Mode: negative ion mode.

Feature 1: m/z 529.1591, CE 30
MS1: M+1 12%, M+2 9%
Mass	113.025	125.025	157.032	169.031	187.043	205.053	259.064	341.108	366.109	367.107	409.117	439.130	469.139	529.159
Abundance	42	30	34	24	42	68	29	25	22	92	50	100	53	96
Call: Neutral losses: C2H4O2 to 469.139, C6H10O5 to 367.107, C12H20O10 to 205.053. Formula: undetermined. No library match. RT = 0.8 min

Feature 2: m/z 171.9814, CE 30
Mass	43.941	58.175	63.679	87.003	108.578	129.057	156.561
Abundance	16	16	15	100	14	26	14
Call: Best ion formula, uncertain: C6H3ClNO3-. Some main peaks are unassigned, so the spectrum may be mixed. RT = 0.9 min

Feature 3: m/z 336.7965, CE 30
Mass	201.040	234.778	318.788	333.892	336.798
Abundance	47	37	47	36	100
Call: Likely inorganic or metal-containing ion. Estimated probability 0.65. RT = 0.2 min

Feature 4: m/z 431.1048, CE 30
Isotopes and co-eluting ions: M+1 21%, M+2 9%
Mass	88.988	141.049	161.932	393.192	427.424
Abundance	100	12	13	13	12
ion	C2HO4-	-	-	-	-
Call: Best ion formula, uncertain: C14H23O15-. Estimated probability 0.60. RT = 0.8 min

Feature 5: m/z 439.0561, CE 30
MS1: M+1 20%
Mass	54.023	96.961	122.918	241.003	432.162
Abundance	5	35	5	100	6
ion	-	HO4S-	-	C6H9O8S-	-
Call: C15H19O13S-; most likely C15H20O13S as [M-H]-. No structure assigned. Estimated probability 0.78. RT = 0.7 min

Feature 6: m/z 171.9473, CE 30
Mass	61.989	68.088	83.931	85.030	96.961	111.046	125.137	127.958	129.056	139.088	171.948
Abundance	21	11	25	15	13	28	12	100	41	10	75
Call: Neutral losses: CO2 to 127.958. Formula: undetermined. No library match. RT = 0.7 min

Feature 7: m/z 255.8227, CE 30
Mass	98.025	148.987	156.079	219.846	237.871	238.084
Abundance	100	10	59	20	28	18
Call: Formula: undetermined. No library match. The spectrum may be mixed. RT = 0.7 min

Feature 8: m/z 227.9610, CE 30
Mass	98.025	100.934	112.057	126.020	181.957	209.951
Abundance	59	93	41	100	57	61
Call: Likely iron adduct ion: FeC6H6NO5-. Estimated probability 0.82. RT = 0.8 min

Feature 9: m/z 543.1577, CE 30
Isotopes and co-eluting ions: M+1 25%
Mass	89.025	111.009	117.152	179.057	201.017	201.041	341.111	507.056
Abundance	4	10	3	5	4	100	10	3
ion	-	C5H3O3-	-	C6H11O6-	-	C8H9O6-	C12H21O11-	-
Call: Best ion formula, uncertain: C20H31O17-. Estimated probability 0.83. RT = 0.8 min

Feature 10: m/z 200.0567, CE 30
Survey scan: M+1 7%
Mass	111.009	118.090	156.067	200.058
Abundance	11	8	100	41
ion	C5H3O3- (loss of C3H7NO2)	-	C7H10NO3- (loss of CO2)	C8H10NO5- (precursor)
Call: C8H10NO5-; most likely C8H11NO5 as [M-H]-. No structure assigned. Estimated probability 0.87. RT = 0.6 min.
Ranked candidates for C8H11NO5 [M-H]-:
- 0.09 4-hydroxy-2-azabicyclo[3.1.1]heptane-2,3-dicarboxylic acid, O=C(O)C1C(O)C2CC(C2)N1C(=O)O
- 0.04 5-hydroxy-2-azabicyclo[2.2.1]heptane-2,3-dicarboxylic acid, O=C(O)C1C2CC(CC2O)N1C(=O)O
- 0.87 not listed

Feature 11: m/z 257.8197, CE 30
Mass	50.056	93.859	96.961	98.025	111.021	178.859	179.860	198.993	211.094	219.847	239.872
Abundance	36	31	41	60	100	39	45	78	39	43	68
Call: Likely inorganic or metal-containing ion. This scan alone may not settle the call. Estimated probability 0.78. The spectrum may be mixed. RT = 0.7 min

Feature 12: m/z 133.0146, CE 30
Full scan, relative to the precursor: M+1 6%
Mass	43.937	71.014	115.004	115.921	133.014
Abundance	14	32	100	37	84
ion	-	C3H3O2- (loss of CH2O3)	C4H3O4- (loss of H2O)	-	C4H5O5- (precursor)
Call: Likely Malic acid, O=C(O)CC(O)C(=O)O (C4H6O5, [M-H]-). This scan alone may not settle the call. Estimated probability 0.77. RT = 0.7 min.
Ranked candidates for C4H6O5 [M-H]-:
- 0.77 Malic acid, O=C(O)CC(O)C(=O)O
- 0.03 2,3-dihydroxy-4-oxobutanoic acid, O=CC(O)C(O)C(=O)O
- 0.20 not listed

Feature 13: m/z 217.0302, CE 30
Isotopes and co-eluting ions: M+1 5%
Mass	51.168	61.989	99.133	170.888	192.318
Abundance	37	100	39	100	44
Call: Best ion formula, uncertain: C5H12O7P-. The selected precursor is its M+2 isotope peak. RT = 0.8 min

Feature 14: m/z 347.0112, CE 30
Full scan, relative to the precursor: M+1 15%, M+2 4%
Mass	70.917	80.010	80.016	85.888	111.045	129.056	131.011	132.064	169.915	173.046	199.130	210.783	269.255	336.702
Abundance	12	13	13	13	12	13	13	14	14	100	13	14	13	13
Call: Formula: undetermined. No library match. RT = 0.7 min

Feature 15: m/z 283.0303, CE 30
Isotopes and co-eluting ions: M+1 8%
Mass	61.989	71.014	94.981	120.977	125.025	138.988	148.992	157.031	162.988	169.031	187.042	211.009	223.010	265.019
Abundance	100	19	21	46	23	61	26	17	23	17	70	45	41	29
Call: Neutral losses: C2H4O2 to 223.010, C6H10O5 to 120.977. Formula: undetermined. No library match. RT = 0.8 min

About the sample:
Organism: Staphylococcus xylosus
MS platform: Thermo Orbitrap Exploris 120
Run details: strain: isolate E63; treatment: psychrophilic isolate inoculated, 6.5 C for 10 days; material: sterilized milk culture; method: negative ion mode; group: psychrophile; chromatography: Reversed phase; ACQUITY UPLC HSS T3 (150 x 2.1mm,1.8um)
Data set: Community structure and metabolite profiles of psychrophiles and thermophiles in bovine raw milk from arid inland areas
